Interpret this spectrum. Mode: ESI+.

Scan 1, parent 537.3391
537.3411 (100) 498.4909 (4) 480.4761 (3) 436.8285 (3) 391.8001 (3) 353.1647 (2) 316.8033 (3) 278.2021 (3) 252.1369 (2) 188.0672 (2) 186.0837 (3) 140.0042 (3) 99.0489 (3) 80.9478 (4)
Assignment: Ion formula probably C28H50NaO8+. This ion alone may not settle the call. RT = 8.1 min

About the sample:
Source: Homo sapiens
Instrument: maXis 4G
Preparation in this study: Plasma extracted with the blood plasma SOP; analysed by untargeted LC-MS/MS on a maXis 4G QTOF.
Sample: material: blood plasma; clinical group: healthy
Project: Nobel twin study blood plasma
